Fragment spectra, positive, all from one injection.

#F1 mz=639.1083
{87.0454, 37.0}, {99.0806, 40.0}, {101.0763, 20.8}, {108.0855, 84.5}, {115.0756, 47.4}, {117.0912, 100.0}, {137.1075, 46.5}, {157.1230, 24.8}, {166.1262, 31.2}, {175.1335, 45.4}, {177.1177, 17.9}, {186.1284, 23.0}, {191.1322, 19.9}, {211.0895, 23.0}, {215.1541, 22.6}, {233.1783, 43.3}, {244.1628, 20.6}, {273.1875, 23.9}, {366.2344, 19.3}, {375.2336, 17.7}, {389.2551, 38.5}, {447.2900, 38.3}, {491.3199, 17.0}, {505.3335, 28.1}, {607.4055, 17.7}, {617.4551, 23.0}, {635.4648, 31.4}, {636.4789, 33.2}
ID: By mass alone: 137.1075 C8H13N2+, 117.0912 C6H13O2+, 115.0756 C6H11O2+, 99.0806 C6H11O+. Formula: undetermined. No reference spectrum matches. It comes off at 528 s.

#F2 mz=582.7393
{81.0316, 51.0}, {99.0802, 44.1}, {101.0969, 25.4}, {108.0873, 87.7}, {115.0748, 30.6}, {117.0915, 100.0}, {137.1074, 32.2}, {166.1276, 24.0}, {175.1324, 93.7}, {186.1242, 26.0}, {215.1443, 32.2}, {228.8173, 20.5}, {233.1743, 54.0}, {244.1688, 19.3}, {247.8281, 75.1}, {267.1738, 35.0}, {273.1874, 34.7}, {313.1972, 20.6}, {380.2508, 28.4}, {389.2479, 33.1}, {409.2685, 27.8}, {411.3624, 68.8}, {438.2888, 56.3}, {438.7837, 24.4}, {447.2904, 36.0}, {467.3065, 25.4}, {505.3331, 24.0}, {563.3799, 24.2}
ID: By mass alone: 137.1074 C8H13N2+, 117.0915 C6H13O2+. Formula: undetermined. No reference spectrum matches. It comes off at 528 s.

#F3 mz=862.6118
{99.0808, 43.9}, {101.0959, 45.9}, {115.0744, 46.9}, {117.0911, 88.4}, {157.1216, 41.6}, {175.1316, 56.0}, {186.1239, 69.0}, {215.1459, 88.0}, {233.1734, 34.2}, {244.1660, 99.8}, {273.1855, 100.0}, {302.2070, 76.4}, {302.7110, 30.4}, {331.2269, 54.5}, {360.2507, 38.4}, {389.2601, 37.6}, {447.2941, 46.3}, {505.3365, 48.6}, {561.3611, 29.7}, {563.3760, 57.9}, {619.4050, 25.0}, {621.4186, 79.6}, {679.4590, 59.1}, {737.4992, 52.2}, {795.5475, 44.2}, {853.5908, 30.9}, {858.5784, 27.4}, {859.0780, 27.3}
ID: By mass alone: 117.0911 C6H13O2+, 101.0959 C6H13O+, 99.0808 C6H11O+. Formula: undetermined. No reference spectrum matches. It comes off at 529 s.

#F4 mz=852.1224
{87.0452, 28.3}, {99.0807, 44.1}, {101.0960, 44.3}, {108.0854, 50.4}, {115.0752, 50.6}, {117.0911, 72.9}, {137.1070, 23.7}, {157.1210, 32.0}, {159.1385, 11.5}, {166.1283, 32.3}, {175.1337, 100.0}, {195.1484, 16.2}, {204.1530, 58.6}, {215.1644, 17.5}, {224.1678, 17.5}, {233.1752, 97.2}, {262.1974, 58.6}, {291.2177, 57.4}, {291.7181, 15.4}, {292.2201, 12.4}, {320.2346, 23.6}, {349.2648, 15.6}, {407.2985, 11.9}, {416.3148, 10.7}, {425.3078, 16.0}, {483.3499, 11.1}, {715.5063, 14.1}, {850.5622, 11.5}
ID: By mass alone: 159.1385 C9H19O2+, 137.1070 C8H13N2+, 117.0911 C6H13O2+, 115.0752 C6H11O2+, 101.0960 C6H13O+, 99.0807 C6H11O+. Formula: undetermined. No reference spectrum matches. It comes off at 529 s.

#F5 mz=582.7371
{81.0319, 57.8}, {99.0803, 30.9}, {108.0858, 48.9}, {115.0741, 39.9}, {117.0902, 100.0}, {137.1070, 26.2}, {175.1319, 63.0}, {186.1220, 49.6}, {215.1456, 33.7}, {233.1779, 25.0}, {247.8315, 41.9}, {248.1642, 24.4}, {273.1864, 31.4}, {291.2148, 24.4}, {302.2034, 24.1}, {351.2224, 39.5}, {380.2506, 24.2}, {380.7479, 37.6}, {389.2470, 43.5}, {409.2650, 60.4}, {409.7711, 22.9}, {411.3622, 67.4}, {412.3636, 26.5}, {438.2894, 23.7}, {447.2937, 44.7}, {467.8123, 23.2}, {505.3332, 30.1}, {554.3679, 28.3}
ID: By mass alone: 137.1070 C8H13N2+, 99.0803 C6H11O+. Formula: undetermined. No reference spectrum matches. It comes off at 529 s.

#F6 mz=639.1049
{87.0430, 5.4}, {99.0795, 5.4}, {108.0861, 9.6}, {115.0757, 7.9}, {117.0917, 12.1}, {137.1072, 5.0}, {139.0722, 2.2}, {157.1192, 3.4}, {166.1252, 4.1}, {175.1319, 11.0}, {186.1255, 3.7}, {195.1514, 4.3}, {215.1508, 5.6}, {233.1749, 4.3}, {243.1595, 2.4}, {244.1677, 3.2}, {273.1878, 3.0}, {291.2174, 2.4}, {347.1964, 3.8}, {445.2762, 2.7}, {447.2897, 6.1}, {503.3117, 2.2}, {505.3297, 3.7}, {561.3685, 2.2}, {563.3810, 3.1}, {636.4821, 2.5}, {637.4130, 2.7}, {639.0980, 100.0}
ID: By mass alone: 137.1072 C8H13N2+, 117.0917 C6H13O2+, 115.0757 C6H11O2+. Formula: undetermined. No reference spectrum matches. It comes off at 530 s.

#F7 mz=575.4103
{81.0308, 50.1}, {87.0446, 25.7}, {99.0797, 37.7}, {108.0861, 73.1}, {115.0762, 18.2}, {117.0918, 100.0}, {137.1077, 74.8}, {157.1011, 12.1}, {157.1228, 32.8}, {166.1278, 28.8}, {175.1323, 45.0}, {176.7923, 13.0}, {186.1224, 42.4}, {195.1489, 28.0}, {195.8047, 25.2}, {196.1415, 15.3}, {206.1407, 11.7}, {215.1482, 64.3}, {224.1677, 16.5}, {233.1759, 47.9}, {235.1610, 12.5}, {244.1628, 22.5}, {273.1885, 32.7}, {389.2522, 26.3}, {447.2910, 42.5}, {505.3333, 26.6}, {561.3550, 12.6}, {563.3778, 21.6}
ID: By mass alone: 157.1228 C9H17O2+, 157.1011 C12H13+, 137.1077 C8H13N2+, 87.0446 C4H7O2+. Formula: undetermined. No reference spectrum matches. It comes off at 530 s.

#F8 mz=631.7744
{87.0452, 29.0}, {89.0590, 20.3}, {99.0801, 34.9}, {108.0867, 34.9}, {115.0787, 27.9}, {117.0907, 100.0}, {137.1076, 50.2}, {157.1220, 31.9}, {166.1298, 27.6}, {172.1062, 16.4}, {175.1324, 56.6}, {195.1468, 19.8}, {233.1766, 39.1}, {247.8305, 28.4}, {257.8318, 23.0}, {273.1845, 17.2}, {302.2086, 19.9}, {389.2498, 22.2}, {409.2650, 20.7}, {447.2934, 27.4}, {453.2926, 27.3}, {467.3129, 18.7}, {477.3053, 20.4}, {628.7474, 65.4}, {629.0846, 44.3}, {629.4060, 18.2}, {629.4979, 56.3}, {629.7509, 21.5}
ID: By mass alone: 137.1076 C8H13N2+, 89.0590 C4H9O2+. Formula: undetermined. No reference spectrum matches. It comes off at 531 s.

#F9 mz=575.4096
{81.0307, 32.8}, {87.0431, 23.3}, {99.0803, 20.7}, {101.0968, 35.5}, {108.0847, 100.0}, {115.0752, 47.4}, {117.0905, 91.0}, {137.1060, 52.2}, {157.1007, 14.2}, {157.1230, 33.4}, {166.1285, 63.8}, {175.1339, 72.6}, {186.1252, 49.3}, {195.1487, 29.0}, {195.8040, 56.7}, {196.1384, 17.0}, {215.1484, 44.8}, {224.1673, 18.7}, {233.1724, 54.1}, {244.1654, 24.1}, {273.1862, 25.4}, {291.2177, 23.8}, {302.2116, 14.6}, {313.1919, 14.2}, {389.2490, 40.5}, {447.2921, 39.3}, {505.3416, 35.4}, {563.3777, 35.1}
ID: By mass alone: 157.1230 C9H17O2+, 157.1007 C12H13+, 115.0752 C6H11O2+, 99.0803 C6H11O+. Formula: undetermined. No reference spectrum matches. It comes off at 531 s.

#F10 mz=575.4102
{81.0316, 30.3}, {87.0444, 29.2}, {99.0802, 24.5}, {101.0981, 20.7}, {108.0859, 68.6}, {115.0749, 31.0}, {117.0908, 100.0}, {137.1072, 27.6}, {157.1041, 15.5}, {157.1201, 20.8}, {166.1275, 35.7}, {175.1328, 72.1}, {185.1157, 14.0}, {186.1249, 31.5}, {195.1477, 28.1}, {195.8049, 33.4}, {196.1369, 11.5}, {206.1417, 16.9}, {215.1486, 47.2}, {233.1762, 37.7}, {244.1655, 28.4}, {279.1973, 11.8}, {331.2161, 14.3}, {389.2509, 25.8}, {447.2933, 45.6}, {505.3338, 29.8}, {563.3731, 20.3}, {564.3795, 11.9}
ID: By mass alone: 137.1072 C8H13N2+, 117.0908 C6H13O2+, 99.0802 C6H11O+, 87.0444 C4H7O2+. Formula: undetermined. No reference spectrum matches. It comes off at 531 s.

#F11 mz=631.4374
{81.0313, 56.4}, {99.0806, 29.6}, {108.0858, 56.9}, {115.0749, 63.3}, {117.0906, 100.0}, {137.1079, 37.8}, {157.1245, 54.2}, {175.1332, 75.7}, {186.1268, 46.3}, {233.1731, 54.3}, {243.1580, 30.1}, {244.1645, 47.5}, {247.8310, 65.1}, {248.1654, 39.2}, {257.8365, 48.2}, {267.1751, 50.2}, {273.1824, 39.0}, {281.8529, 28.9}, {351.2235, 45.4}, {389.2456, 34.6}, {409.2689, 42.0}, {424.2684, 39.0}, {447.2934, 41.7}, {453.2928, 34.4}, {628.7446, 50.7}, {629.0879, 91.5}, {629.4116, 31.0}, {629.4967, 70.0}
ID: By mass alone: 137.1079 C8H13N2+, 99.0806 C6H11O+. Formula: undetermined. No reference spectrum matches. It comes off at 532 s.

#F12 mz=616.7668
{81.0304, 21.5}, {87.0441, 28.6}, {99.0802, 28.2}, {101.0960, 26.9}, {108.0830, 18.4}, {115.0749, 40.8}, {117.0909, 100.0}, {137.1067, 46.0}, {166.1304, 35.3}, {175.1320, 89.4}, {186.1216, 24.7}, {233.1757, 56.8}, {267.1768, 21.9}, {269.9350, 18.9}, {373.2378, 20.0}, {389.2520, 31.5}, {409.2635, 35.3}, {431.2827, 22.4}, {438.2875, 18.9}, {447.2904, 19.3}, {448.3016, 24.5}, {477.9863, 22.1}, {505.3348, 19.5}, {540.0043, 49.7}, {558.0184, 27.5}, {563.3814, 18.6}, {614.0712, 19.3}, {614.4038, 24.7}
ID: By mass alone: 137.1067 C8H13N2+, 117.0909 C6H13O2+, 101.0960 C6H13O+, 87.0441 C4H7O2+. Formula: undetermined. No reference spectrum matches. It comes off at 532 s.

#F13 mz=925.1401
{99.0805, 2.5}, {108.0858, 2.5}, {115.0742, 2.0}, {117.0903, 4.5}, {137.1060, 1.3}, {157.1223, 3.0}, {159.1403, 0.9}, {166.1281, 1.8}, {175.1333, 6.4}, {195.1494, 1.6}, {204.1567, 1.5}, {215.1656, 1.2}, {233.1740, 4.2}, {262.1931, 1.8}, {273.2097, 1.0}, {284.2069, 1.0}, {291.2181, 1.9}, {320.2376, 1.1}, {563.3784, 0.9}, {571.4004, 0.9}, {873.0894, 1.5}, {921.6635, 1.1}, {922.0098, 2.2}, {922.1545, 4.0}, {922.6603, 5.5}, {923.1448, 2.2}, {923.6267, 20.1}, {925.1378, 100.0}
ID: By mass alone: 157.1223 C9H17O2+, 99.0805 C6H11O+. Formula: undetermined. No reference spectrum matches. It comes off at 533 s.

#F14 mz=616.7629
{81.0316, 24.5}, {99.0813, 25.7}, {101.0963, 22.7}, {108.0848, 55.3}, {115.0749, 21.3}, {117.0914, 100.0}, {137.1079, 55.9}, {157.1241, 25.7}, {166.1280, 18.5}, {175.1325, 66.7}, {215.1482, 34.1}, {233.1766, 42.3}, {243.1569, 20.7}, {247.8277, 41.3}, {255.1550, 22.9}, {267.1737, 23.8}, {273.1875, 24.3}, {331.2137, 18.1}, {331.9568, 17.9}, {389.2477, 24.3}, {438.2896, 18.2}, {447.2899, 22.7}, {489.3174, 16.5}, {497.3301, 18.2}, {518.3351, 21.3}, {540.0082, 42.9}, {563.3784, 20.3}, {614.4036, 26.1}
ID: Reads as inorganic or metal-containing ion. A better scan would help confirm this. It comes off at 533 s.

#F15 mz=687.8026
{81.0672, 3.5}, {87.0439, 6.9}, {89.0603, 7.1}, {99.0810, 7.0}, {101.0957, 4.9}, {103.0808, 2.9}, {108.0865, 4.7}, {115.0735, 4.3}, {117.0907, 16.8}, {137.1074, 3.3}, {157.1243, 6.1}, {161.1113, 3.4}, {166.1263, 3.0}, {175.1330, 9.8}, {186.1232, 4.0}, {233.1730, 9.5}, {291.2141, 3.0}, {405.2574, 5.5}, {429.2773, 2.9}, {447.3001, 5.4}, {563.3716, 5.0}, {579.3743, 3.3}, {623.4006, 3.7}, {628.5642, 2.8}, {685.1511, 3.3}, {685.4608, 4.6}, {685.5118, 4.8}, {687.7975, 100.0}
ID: By mass alone: 137.1074 C8H13N2+, 99.0810 C6H11O+, 89.0603 C4H9O2+, 87.0439 C4H7O2+. Formula: undetermined. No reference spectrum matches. It comes off at 533 s.

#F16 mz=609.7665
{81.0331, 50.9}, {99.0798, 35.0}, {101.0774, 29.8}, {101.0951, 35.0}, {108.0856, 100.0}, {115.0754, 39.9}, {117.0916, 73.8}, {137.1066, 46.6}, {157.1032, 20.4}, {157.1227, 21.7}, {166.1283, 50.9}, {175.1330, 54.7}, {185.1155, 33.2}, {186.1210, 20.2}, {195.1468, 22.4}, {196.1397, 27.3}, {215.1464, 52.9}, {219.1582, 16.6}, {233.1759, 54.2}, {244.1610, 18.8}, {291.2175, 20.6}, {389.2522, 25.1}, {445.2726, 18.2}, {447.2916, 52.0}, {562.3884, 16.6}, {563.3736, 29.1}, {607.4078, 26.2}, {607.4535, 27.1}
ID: By mass alone: 157.1227 C9H17O2+, 137.1066 C8H13N2+, 117.0916 C6H13O2+, 115.0754 C6H11O2+. Formula: undetermined. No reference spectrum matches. It comes off at 534 s.

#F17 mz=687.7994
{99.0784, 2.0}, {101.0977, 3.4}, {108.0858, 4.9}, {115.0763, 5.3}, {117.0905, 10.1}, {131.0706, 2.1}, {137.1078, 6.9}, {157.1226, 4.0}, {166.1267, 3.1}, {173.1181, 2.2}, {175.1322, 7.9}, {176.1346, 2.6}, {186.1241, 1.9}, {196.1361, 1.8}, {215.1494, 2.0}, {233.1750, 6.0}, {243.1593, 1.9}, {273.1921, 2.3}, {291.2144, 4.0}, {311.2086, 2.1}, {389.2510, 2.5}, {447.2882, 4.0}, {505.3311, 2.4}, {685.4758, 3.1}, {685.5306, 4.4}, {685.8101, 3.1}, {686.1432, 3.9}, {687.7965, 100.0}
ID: By mass alone: 157.1226 C9H17O2+, 137.1078 C8H13N2+, 131.0706 C6H11O3+. Formula: undetermined. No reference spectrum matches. It comes off at 535 s.

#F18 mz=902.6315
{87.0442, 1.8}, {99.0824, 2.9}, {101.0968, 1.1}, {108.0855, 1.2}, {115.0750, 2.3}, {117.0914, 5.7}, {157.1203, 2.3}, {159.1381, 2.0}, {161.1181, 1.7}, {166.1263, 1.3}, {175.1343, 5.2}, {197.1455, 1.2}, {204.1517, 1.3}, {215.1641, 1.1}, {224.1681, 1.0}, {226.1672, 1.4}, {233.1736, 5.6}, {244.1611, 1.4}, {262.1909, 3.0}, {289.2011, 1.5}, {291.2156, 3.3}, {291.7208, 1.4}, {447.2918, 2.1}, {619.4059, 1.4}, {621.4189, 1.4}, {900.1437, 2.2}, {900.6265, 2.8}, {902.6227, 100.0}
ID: By mass alone: 159.1381 C9H19O2+, 117.0914 C6H13O2+, 87.0442 C4H7O2+. Formula: undetermined. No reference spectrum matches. It comes off at 536 s.

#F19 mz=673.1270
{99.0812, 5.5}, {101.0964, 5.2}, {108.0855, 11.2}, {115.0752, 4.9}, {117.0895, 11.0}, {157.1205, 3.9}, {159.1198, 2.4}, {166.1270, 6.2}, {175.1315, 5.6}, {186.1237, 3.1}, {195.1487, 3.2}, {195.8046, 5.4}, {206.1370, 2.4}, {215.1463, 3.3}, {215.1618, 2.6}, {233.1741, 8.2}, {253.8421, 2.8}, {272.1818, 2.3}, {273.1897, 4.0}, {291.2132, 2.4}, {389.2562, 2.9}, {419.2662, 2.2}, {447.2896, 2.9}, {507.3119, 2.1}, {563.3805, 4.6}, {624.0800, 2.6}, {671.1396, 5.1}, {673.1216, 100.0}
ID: By mass alone: 115.0752 C6H11O2+, 101.0964 C6H13O+. Formula: undetermined. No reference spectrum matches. It comes off at 537 s.
